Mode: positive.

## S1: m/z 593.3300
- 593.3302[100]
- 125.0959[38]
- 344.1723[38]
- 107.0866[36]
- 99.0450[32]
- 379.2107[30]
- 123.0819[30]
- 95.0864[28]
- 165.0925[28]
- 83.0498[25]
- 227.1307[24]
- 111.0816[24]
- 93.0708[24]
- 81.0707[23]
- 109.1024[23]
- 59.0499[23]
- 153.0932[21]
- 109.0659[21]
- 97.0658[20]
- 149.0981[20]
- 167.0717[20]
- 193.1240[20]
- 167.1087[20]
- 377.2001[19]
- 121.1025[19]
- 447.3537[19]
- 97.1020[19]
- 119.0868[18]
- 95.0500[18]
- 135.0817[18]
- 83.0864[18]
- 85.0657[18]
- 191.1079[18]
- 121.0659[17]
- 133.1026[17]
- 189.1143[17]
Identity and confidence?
Ion formula probably C33H45N4O6+. A better scan would help confirm this. Eluted at 253 s.
Fragment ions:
59.0499: C3H7O+
81.0707: C6H9+
83.0498: C5H7O+
83.0864: C6H11+
85.0657: C5H9O+
93.0708: C7H9+
95.0500: C6H7O+
95.0864: C7H11+
97.0658: C6H9O+
97.1020: C7H13+
99.0450: C5H7O2+
107.0866: C8H11+
109.0659: C7H9O+
109.1024: C8H13+
111.0816: C7H11O+
119.0868: C9H11+
121.0659: C8H9O+
135.0817: C9H11O+
189.1143: C10H13N4+
191.1079: C12H15O2+
377.2001: C22H25N4O2+
593.3302: C33H45N4O6+ precursor
Ranked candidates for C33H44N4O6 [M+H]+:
Urobilinogen, CCC1=C(C)C(Cc2[nH]c(Cc3[nH]c(CC4NC(=O)C(C)=C4CC)c(C)c3CCC(=O)O)c(CCC(=O)O)c2C)NC1=O 0.30
not listed 0.70

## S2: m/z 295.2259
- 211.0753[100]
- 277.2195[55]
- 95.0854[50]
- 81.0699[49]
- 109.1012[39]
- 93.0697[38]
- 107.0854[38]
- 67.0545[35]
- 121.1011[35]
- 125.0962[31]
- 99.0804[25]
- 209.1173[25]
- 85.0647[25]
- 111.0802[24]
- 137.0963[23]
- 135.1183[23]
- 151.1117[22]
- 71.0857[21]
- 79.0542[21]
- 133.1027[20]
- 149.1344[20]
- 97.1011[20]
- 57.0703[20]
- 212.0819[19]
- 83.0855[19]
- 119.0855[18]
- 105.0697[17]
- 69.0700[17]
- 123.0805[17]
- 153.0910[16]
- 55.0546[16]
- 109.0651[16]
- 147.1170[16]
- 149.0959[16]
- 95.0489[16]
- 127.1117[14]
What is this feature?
C18H31O3+; most likely C18H30O3 as [M+H]+. No structure assigned. Eluted at 252 s.
Fragment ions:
55.0546: C4H7+
57.0703: C4H9+
67.0545: C5H7+
69.0700: C5H9+
71.0857: C5H11+
79.0542: C6H7+
81.0699: C6H9+
83.0855: C6H11+
85.0647: C5H9O+
93.0697: C7H9+
95.0489: C6H7O+
95.0854: C7H11+
97.1011: C7H13+ loss of C11H18O3
99.0804: C6H11O+ loss of C12H20O2
105.0697: C8H9+ loss of C10H22O3
107.0854: C8H11+ loss of C10H20O3
109.0651: C7H9O+ loss of C11H22O2
109.1012: C8H13+ loss of C10H18O3
111.0802: C7H11O+ loss of C11H20O2
119.0855: C9H11+ loss of C9H20O3
127.1117: C8H15O+ loss of C10H16O2
137.0963: C9H13O+ loss of C9H18O2
147.1170: C11H15+ loss of C7H16O3
151.1117: C10H15O+ loss of C8H16O2
153.0910: C9H13O2+ loss of C9H18O
209.1173: C12H17O3+ loss of C6H14

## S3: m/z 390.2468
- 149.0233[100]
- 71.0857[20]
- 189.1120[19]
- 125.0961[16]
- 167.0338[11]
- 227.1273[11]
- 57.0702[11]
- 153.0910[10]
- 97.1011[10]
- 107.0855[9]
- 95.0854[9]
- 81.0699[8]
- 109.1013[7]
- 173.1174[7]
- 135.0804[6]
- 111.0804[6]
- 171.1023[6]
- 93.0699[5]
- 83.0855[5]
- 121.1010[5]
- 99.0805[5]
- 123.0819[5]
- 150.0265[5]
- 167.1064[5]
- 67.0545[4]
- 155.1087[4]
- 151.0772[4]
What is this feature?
Ion formula probably C19H36NO7+. Eluted at 256 s.
Fragment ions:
57.0702: C4H9+
67.0545: C5H7+
71.0857: C5H11+
81.0699: C6H9+
83.0855: C6H11+
93.0699: C7H9+
95.0854: C7H11+
97.1011: C7H13+
99.0805: C6H11O+
107.0855: C8H11+
109.1013: C8H13+
111.0804: C7H11O+
135.0804: C9H11O+
149.0233: C8H5O3+
153.0910: C9H13O2+
167.0338: C8H7O4+
167.1064: C10H15O2+
171.1023: C9H15O3+
173.1174: C9H17O3+
189.1120: C9H17O4+
227.1273: C12H19O4+ loss of C7H17NO3

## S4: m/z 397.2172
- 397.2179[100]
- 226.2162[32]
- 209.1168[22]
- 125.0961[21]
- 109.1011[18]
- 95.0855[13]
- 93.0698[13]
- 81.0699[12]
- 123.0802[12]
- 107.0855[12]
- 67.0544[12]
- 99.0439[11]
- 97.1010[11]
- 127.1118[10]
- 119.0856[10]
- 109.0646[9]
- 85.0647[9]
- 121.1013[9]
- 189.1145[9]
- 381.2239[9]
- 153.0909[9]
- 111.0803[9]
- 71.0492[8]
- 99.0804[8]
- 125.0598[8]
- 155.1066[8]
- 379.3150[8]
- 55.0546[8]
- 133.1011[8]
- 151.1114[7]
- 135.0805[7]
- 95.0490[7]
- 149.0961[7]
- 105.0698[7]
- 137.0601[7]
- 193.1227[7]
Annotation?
Low-mass fragments fit 133.1011 C10H13+, 119.0856 C9H11+, 109.1011 C8H13+, 107.0855 C8H11+, 105.0698 C8H9+, 97.1010 C7H13+, 95.0855 C7H11+, 93.0698 C7H9+, 81.0699 C6H9+, 67.0544 C5H7+, 55.0546 C4H7+. Tentative formulas, best first: C16H33N2O9+ 0.10. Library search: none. Eluted at 249 s.

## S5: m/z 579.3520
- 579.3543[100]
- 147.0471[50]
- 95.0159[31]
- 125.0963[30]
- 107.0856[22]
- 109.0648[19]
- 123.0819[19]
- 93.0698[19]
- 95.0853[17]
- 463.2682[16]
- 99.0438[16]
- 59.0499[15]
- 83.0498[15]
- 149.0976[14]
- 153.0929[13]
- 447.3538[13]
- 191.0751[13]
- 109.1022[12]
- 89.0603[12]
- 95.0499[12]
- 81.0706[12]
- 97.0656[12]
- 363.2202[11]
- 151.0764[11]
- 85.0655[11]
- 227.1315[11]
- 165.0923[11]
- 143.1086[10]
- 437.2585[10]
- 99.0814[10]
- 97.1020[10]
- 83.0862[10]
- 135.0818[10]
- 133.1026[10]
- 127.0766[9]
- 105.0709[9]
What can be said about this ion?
Ion formula probably C30H52NaO9+. This ion alone may not settle the call. Eluted at 251 s.
Fragment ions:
59.0499: C3H7O+
81.0706: C6H9+
83.0498: C5H7O+
83.0862: C6H11+
85.0655: C5H9O+
89.0603: C4H9O2+
93.0698: C7H9+
95.0499: C6H7O+
95.0853: C7H11+
97.0656: C6H9O+
97.1020: C7H13+
99.0438: C5H7O2+
99.0814: C6H11O+
105.0709: C8H9+
107.0856: C8H11+
109.0648: C7H9O+
109.1022: C8H13+
127.0766: C7H11O2+
151.0764: C9H11O2+
463.2682: C24H40NaO7+ loss of C6H12O2
579.3543: C30H52NaO9+ precursor

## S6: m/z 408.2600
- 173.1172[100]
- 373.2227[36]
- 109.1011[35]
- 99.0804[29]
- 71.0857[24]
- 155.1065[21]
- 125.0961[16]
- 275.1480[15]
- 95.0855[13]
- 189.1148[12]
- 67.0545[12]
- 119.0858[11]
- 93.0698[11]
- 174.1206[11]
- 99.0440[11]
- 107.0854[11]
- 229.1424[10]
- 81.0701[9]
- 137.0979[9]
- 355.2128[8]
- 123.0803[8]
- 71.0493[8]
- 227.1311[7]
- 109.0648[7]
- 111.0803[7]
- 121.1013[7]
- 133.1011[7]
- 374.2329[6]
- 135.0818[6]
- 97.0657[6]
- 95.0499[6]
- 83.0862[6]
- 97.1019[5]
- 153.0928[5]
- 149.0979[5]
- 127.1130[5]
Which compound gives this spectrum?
Ion formula probably C19H38NO8+. Eluted at 253 s.
Fragment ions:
67.0545: C5H7+
71.0493: C4H7O+
71.0857: C5H11+
81.0701: C6H9+
83.0862: C6H11+
93.0698: C7H9+
95.0499: C6H7O+
95.0855: C7H11+
97.0657: C6H9O+
97.1019: C7H13+
99.0440: C5H7O2+
99.0804: C6H11O+
107.0854: C8H11+
109.0648: C7H9O+
109.1011: C8H13+
111.0803: C7H11O+
119.0858: C9H11+
127.1130: C8H15O+
133.1011: C10H13+
155.1065: C9H15O2+
173.1172: C9H17O3+
229.1424: C12H21O4+ loss of C7H17NO4
275.1480: C13H23O6+ loss of C6H15NO2
355.2128: C19H31O6+ loss of 2 H2O + NH3
373.2227: C19H33O7+ loss of H2O + NH3

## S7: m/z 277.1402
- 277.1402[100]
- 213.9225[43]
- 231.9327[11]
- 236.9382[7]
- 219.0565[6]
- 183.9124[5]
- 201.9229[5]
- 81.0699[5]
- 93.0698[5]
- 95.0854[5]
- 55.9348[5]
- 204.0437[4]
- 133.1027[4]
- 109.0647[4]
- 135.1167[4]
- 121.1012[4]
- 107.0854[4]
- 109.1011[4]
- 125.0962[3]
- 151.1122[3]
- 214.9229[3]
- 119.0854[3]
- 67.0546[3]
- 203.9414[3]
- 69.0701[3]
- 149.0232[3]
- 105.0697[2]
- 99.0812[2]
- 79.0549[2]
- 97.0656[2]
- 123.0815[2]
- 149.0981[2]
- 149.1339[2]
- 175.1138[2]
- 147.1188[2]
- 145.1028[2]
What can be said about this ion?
Ion formula probably C14H22NaO4+. This ion alone may not settle the call. Eluted at 243 s.

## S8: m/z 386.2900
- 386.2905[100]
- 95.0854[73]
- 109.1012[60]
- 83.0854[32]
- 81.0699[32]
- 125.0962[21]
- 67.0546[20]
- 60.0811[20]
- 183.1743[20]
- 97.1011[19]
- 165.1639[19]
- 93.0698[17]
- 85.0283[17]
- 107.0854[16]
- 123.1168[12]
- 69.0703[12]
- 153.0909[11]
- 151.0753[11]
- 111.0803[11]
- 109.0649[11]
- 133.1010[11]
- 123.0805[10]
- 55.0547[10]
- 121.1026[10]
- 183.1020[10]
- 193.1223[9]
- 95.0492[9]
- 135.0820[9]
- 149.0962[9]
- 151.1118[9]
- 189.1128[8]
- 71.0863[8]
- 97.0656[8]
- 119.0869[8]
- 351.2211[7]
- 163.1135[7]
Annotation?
C21H40NO5+; most likely C21H39NO5 as [M+H]+. No structure assigned. Eluted at 254 s.
Fragment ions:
55.0547: C4H7+
60.0811: C3H10N+
67.0546: C5H7+
69.0703: C5H9+
71.0863: C5H11+
81.0699: C6H9+
83.0854: C6H11+
85.0283: C4H5O2+
93.0698: C7H9+
95.0492: C6H7O+
95.0854: C7H11+
97.0656: C6H9O+
97.1011: C7H13+
107.0854: C8H11+
109.0649: C7H9O+
109.1012: C8H13+
111.0803: C7H11O+
123.1168: C9H15+
133.1010: C10H13+
151.0753: C9H11O2+
151.1118: C10H15O+
153.0909: C9H13O2+
165.1639: C12H21+
183.1020: C10H15O3+
183.1743: C12H23O+
189.1128: C9H17O4+ loss of C12H23NO
193.1223: C12H17O2+ loss of C9H23NO3
386.2905: C21H40NO5+ precursor

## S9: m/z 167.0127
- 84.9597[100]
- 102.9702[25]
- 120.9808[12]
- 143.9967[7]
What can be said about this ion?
Likely inorganic or metal-containing ion. Eluted at 243 s.

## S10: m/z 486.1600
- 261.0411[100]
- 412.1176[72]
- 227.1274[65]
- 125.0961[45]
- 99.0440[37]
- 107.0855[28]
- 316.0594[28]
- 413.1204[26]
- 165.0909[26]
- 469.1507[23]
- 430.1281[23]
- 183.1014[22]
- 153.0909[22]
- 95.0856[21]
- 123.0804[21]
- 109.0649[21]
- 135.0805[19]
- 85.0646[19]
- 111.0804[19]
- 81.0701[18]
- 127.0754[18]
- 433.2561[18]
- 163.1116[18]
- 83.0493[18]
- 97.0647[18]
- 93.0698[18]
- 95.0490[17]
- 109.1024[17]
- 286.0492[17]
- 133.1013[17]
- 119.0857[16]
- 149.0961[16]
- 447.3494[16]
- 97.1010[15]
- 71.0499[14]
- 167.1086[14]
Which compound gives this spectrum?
Low-mass fragments fit 133.1013 C10H13+, 119.0857 C9H11+, 109.1024 C8H13+, 107.0855 C8H11+, 97.1010 C7H13+, 95.0856 C7H11+, 93.0698 C7H9+, 81.0701 C6H9+, 71.0499 C4H7O+. No confident formula. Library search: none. Eluted at 236 s.

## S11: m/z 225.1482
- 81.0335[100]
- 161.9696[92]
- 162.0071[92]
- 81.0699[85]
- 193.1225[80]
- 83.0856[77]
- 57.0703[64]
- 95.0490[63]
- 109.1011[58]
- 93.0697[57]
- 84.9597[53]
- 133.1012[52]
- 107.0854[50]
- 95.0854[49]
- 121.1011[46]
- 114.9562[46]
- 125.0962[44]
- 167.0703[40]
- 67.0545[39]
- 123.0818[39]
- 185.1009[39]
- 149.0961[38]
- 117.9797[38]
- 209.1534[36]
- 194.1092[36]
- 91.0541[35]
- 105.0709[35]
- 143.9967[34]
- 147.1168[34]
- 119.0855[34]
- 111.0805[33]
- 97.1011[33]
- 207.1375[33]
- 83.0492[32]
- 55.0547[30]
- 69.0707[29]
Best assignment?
C13H21O3+; most likely C13H20O3 as [M+H]+. No structure assigned. Eluted at 252 s.
Fragment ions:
55.0547: C4H7+ loss of C9H14O3
57.0703: C4H9+ loss of C9H12O3
67.0545: C5H7+ loss of C8H14O3
69.0707: C5H9+ loss of C8H12O3
81.0335: C5H5O+ loss of C8H16O2
81.0699: C6H9+ loss of C7H12O3
83.0492: C5H7O+ loss of C8H14O2
83.0856: C6H11+ loss of C7H10O3
91.0541: C7H7+ loss of C6H14O3
93.0697: C7H9+ loss of C6H12O3
95.0490: C6H7O+ loss of C7H14O2
95.0854: C7H11+ loss of C6H10O3
97.1011: C7H13+ loss of C6H8O3
105.0709: C8H9+ loss of C5H12O3
107.0854: C8H11+ loss of C5H10O3
109.1011: C8H13+ loss of C5H8O3
111.0805: C7H11O+ loss of C6H10O2
119.0855: C9H11+ loss of C4H10O3
133.1012: C10H13+ loss of C3H8O3
147.1168: C11H15+ loss of C2H6O3
167.0703: C9H11O3+ loss of C4H10
193.1225: C12H17O2+ loss of CH4O
207.1375: C13H19O2+ loss of H2O
Ranked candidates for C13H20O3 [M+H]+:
Methyl jasmonate, CCC=CCC1C(=O)CCC1CC(=O)OC 0.18
methyl 8-(furan-2-yl)octanoate, COC(=O)CCCCCCCc1ccco1 0.05
not listed 0.77

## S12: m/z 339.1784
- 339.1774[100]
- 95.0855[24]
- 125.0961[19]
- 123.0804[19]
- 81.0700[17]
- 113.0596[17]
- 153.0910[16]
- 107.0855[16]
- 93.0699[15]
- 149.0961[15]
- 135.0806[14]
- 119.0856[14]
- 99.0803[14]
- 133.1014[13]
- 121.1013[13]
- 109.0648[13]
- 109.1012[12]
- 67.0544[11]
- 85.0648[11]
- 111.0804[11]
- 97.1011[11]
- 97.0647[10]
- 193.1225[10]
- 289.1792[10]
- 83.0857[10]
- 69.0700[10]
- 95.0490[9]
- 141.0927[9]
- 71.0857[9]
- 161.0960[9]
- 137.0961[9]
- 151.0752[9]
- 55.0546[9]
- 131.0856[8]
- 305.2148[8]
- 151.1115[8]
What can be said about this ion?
Ion formula probably C16H28NaO6+. This ion alone may not settle the call. Eluted at 241 s.
Fragment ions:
55.0546: C4H7+
67.0544: C5H7+
69.0700: C5H9+
71.0857: C5H11+
81.0700: C6H9+
83.0857: C6H11+
85.0648: C5H9O+
93.0699: C7H9+
95.0490: C6H7O+
95.0855: C7H11+
97.0647: C6H9O+
97.1011: C7H13+
99.0803: C6H11O+
107.0855: C8H11+
109.0648: C7H9O+
109.1012: C8H13+
111.0804: C7H11O+
113.0596: C6H9O2+
119.0856: C9H11+
131.0856: C10H11+
133.1014: C10H13+
135.0806: C9H11O+
137.0961: C9H13O+
151.0752: C9H11O2+ loss of C7H17NaO4
151.1115: C10H15O+ loss of C6H13NaO5
153.0910: C9H13O2+ loss of C7H15NaO4
161.0960: C11H13O+ loss of C5H15NaO5
193.1225: C12H17O2+ loss of C4H11NaO4
339.1774: C16H28NaO6+ precursor

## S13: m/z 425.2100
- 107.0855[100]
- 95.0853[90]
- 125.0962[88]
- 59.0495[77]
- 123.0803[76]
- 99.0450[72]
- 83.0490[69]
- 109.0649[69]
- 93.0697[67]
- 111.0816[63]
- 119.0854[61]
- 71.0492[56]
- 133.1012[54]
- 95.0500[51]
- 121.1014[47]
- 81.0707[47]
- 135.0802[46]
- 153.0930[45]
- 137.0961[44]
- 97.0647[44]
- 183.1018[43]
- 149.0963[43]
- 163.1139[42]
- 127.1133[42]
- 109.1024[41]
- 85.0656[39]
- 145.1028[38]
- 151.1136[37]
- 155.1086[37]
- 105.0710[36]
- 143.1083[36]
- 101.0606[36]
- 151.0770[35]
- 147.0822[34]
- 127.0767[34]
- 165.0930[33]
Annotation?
Ion formula probably C20H34NaO8+. This ion alone may not settle the call. Eluted at 237 s.
Fragment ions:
59.0495: C3H7O+
71.0492: C4H7O+
81.0707: C6H9+
83.0490: C5H7O+
85.0656: C5H9O+
93.0697: C7H9+
95.0500: C6H7O+
95.0853: C7H11+
97.0647: C6H9O+
99.0450: C5H7O2+
101.0606: C5H9O2+
105.0710: C8H9+
107.0855: C8H11+
109.0649: C7H9O+
109.1024: C8H13+
111.0816: C7H11O+
119.0854: C9H11+
133.1012: C10H13+
135.0802: C9H11O+
137.0961: C9H13O+
183.1018: C10H15O3+

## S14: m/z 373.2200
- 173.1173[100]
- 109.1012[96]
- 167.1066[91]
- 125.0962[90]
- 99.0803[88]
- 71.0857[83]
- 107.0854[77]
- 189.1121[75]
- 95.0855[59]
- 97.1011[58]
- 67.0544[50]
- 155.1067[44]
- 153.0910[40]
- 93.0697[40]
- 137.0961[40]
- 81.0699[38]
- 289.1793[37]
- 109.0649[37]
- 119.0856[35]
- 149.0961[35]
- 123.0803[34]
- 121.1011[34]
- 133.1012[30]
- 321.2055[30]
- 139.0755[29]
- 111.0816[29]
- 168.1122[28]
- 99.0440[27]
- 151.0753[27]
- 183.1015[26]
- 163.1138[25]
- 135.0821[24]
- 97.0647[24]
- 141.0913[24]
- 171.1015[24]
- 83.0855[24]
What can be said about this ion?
C19H33O7+; most likely C19H32O7 as [M+H]+. No structure assigned. A better scan would help confirm this. Eluted at 253 s.
Fragment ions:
67.0544: C5H7+
71.0857: C5H11+
81.0699: C6H9+
83.0855: C6H11+
93.0697: C7H9+
95.0855: C7H11+
97.0647: C6H9O+
97.1011: C7H13+
99.0440: C5H7O2+
99.0803: C6H11O+
107.0854: C8H11+
109.0649: C7H9O+
109.1012: C8H13+
111.0816: C7H11O+
119.0856: C9H11+
133.1012: C10H13+
137.0961: C9H13O+
139.0755: C8H11O2+
141.0913: C8H13O2+
151.0753: C9H11O2+
153.0910: C9H13O2+
155.1067: C9H15O2+
167.1066: C10H15O2+
171.1015: C9H15O3+
173.1173: C9H17O3+
183.1015: C10H15O3+ loss of C9H18O4
189.1121: C9H17O4+ loss of C10H16O3
289.1793: C18H25O3+ loss of CH8O4

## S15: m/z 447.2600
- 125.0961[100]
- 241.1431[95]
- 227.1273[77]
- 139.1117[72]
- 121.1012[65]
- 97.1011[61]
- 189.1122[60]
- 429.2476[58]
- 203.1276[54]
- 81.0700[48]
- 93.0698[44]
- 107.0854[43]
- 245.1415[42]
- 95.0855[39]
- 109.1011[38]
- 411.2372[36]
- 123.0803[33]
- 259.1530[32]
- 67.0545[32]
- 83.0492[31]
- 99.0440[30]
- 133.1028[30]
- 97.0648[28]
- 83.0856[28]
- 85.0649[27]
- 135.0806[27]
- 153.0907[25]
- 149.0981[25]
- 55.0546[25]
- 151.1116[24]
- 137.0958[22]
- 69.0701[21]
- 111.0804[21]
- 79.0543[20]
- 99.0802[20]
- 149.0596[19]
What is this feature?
Ion formula probably C22H39O9+. Eluted at 251 s.
Fragment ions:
55.0546: C4H7+
67.0545: C5H7+
69.0701: C5H9+
79.0543: C6H7+
81.0700: C6H9+
83.0492: C5H7O+
83.0856: C6H11+
85.0649: C5H9O+
93.0698: C7H9+
95.0855: C7H11+
97.0648: C6H9O+
97.1011: C7H13+
99.0440: C5H7O2+
99.0802: C6H11O+
107.0854: C8H11+
109.1011: C8H13+
111.0804: C7H11O+
135.0806: C9H11O+
137.0958: C9H13O+
139.1117: C9H15O+
149.0596: C9H9O2+
151.1116: C10H15O+
153.0907: C9H13O2+
189.1122: C9H17O4+
203.1276: C10H19O4+
227.1273: C12H19O4+
241.1431: C13H21O4+
259.1530: C13H23O5+ loss of C9H16O4
411.2372: C22H35O7+ loss of 2 H2O
429.2476: C22H37O8+ loss of H2O

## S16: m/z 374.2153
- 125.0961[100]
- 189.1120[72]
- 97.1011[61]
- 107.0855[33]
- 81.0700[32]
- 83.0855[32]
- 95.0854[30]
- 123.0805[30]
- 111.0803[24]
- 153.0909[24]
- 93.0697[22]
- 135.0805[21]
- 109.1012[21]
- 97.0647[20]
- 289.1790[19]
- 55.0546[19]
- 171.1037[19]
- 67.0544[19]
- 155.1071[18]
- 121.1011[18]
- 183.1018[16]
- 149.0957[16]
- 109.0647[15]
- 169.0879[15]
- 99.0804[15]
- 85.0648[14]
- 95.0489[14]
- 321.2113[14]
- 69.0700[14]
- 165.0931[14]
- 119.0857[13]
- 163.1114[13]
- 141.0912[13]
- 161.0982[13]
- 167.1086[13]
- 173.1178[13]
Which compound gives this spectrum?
C18H32NO7+; most likely C18H28O7 as [M+NH4]+. No structure assigned. Eluted at 242 s.
Fragment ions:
55.0546: C4H7+
67.0544: C5H7+
69.0700: C5H9+
81.0700: C6H9+
83.0855: C6H11+
85.0648: C5H9O+
93.0697: C7H9+
95.0489: C6H7O+
95.0854: C7H11+
97.0647: C6H9O+
97.1011: C7H13+
99.0804: C6H11O+
107.0855: C8H11+
109.0647: C7H9O+
109.1012: C8H13+
111.0803: C7H11O+
119.0857: C9H11+
135.0805: C9H11O+
141.0912: C8H13O2+
153.0909: C9H13O2+
155.1071: C9H15O2+
163.1114: C11H15O+
173.1178: C9H17O3+
183.1018: C10H15O3+ loss of C8H17NO4
189.1120: C9H17O4+ loss of C9H15NO3

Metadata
Sample origin: Homo sapiens
Instrument: Q Exactive
Preparation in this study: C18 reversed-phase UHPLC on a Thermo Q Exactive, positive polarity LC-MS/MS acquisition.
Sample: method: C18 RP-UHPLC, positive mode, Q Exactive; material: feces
Study: ONR HumanStudy
Keywords: Sleep
